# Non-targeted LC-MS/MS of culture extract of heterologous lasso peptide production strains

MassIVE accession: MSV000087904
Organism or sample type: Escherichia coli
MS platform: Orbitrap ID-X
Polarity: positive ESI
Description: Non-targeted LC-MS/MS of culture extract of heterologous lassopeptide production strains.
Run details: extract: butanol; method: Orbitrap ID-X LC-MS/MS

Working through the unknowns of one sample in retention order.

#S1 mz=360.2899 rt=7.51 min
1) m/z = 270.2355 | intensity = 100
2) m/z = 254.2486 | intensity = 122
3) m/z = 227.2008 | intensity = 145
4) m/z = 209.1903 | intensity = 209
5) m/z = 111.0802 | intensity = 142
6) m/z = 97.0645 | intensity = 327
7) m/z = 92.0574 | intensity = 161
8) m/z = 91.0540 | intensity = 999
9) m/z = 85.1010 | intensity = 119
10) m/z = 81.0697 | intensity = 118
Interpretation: Ion formula probably C23H38NO2+.
Peaks: 81.0697 C6H9+ | 85.1010 C6H13+ | 91.0540 C7H7+ | 97.0645 C6H9O+ | 111.0802 C7H11O+ | 209.1903 C14H25O+ | 227.2008 C14H27O2+

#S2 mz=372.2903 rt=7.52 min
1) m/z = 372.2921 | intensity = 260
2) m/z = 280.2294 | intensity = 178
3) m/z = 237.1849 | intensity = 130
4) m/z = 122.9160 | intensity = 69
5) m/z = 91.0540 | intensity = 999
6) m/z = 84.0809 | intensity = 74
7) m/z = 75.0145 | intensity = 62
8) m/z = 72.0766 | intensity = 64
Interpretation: Ion formula probably C24H38NO2+.
Peaks: 84.0809 C5H10N+ | 91.0540 C7H7+ | 237.1849 C15H25O2+ | 372.2921 C24H38NO2+ (precursor)

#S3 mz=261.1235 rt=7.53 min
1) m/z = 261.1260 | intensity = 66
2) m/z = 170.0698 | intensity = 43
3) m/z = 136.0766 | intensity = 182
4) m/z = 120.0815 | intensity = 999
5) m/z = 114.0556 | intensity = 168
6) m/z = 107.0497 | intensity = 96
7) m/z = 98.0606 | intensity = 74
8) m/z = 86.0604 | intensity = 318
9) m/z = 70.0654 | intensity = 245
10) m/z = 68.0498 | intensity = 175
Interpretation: cyclo(tyrosyl-prolyl), O=C1NC(Cc2ccc(O)cc2)C(=O)N2CCCC12 or a close isomer (C14H16N2O3, [M+H]+). Class: Carboxylic acids and derivatives. A better scan would help confirm this.
Peaks: 68.0498 C4H6N+ | 70.0654 C4H8N+ | 86.0604 C4H8NO+ | 98.0606 C5H8NO+ | 107.0497 C7H7O+ | 114.0556 C5H8NO2+ | 120.0815 C8H10N+ | 261.1260 C14H17N2O3+ (precursor)
Possible structures for C14H16N2O3 [M+H]+ (probability): cyclo(tyrosyl-prolyl), O=C1NC(Cc2ccc(O)cc2)C(=O)N2CCCC12 (93%) | not listed (7%)
